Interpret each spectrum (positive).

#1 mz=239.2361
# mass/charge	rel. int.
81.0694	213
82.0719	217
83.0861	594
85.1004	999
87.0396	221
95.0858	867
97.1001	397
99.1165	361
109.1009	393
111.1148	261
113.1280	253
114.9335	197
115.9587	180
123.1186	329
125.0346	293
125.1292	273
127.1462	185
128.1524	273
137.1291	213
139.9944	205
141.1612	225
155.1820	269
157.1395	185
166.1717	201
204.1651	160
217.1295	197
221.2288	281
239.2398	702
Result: Tentative formulas, best first: C16H31O+ (score 0.88, explains 43%). Assuming C16H31O+: fragment formulas: 109.1009 C8H13+, 99.1165 C7H15+, 97.1001 C7H13+, 95.0858 C7H11+, 85.1004 C6H13+, 83.0861 C6H11+, 81.0694 C6H9+. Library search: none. RT 7.8 min.

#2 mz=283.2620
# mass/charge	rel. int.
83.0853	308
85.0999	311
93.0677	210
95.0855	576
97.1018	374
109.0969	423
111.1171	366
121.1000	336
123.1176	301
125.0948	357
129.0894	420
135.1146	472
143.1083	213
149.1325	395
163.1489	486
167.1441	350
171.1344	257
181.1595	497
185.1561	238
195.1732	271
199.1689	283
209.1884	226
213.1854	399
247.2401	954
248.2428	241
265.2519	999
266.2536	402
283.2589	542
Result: Mass differences fit H2O to 265.2519, 2 H2O to 247.2401. Tentative formulas, best first: C18H35O2+ (score 0.93, explains 65%). If right, neutral C18H34O2, [M+H]+. Assuming C18H35O2+: assigned ions: 265.2519 C18H33O+, 247.2401 C18H31+, 213.1854 C13H25O2+, 209.1884 C14H25O+, 199.1689 C12H23O2+, 195.1732 C13H23O+, 149.1325 C11H17+, 125.0948 C8H13O+, 123.1176 C9H15+, 121.1000 C9H13+, 111.1171 C8H15+, 97.1018 C7H13+, 95.0855 C7H11+, 85.0999 C6H13+, 83.0853 C6H11+. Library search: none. RT 7.9 min.

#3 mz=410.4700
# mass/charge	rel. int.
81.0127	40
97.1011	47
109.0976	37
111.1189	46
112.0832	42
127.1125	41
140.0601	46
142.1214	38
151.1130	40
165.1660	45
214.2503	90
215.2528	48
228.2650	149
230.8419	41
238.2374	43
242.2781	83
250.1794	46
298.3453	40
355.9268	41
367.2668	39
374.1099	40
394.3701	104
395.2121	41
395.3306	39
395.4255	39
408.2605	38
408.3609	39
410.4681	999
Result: Tentative composition C28H60N+. RT 7.9 min.

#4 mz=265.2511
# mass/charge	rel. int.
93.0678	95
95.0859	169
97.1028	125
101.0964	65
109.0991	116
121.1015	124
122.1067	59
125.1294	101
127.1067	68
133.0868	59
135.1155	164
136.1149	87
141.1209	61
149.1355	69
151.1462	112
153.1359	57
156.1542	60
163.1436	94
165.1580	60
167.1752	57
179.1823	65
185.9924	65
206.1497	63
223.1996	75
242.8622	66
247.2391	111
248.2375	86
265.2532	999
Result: Ion formula C18H33O+; adduct and structure open. RT 7.9 min.

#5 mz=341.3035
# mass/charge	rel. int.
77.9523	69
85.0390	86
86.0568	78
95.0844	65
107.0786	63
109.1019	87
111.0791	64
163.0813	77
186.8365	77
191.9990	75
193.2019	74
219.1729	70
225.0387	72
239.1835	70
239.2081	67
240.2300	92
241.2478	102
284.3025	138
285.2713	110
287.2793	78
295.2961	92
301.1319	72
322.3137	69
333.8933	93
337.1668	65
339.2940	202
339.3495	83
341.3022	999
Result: Tentative composition C21H41O3+. A better scan would help confirm this. RT 7.9 min.

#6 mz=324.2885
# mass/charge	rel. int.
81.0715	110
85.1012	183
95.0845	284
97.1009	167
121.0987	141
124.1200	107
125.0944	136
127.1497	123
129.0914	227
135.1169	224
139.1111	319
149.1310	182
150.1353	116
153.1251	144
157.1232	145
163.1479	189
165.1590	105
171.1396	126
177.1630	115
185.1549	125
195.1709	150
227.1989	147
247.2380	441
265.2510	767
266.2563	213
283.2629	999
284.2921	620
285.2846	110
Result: Ion formula C20H38NO2+; adduct and structure open. A better scan would help confirm this. RT 7.9 min.
Annotated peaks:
  85.1012: C6H13+
  95.0845: C7H11+
  97.1009: C7H13+
  129.0914: C7H13O2+
  135.1169: C10H15+
  139.1111: C9H15O+
  149.1310: C11H17+
  163.1479: C12H19+
  177.1630: C13H21+
  227.1989: C14H27O2+
  265.2510: C18H33O+
  283.2629: C18H35O2+

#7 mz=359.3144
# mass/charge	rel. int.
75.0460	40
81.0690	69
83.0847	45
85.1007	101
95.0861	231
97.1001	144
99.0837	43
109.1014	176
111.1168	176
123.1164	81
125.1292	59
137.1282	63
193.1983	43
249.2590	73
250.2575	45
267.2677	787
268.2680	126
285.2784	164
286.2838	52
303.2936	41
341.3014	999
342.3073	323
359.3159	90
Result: Probably MG 18:0, C21H42O4, as [M+H]+. RT 7.9 min.
Annotated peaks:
  81.0690: C6H9+
  83.0847: C6H11+
  85.1007: C6H13+
  95.0861: C7H11+
  97.1001: C7H13+
  109.1014: C8H13+
  111.1168: C8H15+
  123.1164: C9H15+
  267.2677: C18H35O+
  285.2784: C18H37O2+
  359.3159: C21H43O4+ (precursor)

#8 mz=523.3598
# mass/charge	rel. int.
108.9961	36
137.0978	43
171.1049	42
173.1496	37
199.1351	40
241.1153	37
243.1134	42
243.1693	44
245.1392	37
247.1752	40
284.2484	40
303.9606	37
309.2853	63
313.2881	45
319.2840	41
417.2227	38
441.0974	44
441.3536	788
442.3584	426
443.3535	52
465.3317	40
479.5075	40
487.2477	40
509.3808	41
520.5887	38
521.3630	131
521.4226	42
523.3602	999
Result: Tentative composition C28H52NaO7+. RT 8.0 min.
Annotated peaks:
  245.1392: C12H21O5+
  319.2840: C18H39O4+
  523.3602: C28H52NaO7+ (precursor)

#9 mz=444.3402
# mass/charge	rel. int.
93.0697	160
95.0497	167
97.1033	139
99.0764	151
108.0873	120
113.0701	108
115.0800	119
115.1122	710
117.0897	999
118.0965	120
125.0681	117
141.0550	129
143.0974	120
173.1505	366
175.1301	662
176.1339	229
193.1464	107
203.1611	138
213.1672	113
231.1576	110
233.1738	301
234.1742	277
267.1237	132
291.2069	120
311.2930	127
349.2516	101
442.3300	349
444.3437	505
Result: Small ions: 141.0550 C7H9O3+, 118.0965 C4H12N3O+, 115.1122 C7H15O+, 113.0701 C5H9N2O+, 95.0497 C6H7O+, 93.0697 C7H9+. Formula: undetermined. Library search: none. RT 8.0 min.

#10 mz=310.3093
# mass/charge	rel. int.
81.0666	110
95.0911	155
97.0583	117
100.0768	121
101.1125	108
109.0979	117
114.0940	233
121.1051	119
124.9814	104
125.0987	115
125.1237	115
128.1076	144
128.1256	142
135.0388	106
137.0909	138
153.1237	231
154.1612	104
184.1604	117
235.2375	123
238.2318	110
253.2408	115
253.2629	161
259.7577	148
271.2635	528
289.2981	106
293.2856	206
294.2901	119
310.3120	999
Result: Tentative composition C20H40NO+. Some main peaks are unassigned, so the spectrum may be mixed. RT 8.0 min.

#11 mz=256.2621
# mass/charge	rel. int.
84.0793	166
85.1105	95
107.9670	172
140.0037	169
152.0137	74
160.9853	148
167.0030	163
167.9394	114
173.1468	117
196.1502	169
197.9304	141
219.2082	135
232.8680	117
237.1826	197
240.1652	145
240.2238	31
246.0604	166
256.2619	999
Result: Tentative composition C16H34NO+. A better scan would help confirm this. Some main peaks are unassigned, so the spectrum may be mixed. RT 8.0 min.

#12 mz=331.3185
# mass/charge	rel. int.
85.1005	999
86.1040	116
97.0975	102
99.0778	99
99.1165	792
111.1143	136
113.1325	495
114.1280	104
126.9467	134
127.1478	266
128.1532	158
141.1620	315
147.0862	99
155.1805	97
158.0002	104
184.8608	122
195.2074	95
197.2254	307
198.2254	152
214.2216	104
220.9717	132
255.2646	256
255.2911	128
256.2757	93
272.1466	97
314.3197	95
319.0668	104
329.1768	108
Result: Small ions: 127.1478 C9H19+, 114.1280 C7H16N+, 113.1325 C8H17+, 99.1165 C7H15+, 85.1005 C6H13+. Formula: undetermined. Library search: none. RT 8.2 min.

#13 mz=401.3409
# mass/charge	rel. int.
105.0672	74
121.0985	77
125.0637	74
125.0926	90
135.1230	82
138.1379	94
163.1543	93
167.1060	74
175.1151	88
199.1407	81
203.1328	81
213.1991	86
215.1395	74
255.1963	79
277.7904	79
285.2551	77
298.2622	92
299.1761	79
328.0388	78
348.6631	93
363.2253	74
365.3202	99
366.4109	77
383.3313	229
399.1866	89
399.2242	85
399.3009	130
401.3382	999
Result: Ion formula C27H45O2+; adduct and structure open. RT 8.3 min.

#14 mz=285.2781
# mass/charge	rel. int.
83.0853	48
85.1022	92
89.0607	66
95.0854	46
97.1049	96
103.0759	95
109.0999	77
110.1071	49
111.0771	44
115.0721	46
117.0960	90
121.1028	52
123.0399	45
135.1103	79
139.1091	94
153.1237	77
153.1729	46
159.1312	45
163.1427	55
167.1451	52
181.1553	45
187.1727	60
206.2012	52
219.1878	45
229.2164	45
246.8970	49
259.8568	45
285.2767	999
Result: Ion formula C18H37O2+; adduct and structure open. RT 8.3 min.

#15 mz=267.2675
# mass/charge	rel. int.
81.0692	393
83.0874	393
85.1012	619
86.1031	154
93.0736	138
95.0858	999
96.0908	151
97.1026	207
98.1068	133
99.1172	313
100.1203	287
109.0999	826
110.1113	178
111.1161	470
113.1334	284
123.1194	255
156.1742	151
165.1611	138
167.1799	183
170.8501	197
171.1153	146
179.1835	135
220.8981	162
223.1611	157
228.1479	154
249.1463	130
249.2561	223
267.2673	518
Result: Ion formula C18H35O+; adduct and structure open. RT 8.3 min.

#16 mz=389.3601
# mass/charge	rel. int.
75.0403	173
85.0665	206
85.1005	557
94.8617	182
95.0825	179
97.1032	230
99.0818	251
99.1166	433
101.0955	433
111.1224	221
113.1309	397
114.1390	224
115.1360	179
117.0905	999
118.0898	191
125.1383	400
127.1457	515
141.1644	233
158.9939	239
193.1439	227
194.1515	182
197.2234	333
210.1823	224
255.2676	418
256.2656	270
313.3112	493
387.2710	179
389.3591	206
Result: Small ions: 141.1644 C10H21+, 99.1166 C7H15+, 85.1005 C6H13+. Formula: undetermined. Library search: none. RT 8.5 min.

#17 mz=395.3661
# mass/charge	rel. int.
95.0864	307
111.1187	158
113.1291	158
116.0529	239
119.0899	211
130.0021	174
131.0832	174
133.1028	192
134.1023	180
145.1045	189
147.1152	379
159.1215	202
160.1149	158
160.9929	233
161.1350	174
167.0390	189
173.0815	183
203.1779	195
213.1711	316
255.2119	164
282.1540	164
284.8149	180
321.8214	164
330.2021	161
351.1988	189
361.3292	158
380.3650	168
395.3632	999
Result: Tentative composition C29H47+. A better scan would help confirm this. Some main peaks are unassigned, so the spectrum may be mixed. RT 8.6 min.

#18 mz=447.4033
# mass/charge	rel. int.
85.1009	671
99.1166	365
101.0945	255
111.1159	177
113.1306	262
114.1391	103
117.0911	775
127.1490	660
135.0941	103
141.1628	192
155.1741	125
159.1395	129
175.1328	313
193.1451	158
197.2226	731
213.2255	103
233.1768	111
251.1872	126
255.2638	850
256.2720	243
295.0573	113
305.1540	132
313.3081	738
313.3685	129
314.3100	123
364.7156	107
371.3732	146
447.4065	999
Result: Ion C26H55O5+, likely [M+H]+ of C26H54O5; structure open. RT 8.7 min.

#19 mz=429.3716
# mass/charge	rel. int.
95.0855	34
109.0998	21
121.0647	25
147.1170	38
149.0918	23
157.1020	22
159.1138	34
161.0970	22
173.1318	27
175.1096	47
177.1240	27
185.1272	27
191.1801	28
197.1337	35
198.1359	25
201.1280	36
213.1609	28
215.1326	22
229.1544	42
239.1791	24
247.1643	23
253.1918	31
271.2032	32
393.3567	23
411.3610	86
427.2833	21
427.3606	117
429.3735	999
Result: Ion formula C29H49O2+; adduct and structure open. RT 8.7 min.

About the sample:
Source: Homo sapiens
MS platform: maXis
Study design: Forensic study of skin chemistry from swabs of volunteers' hands (fingers and palm) and of their personal objects such as phones, keys and wallets. Samples come from many healthy volunteers, analysed by LC-MS/MS.
Extract: ethanol-water (1:1)
Clinical group: healthy
Material: skin swab, ring finger
Method: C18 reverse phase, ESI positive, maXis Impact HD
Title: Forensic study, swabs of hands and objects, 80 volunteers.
Tags: Forensic, Objects, Human habitat, Hands, Skin, Swab
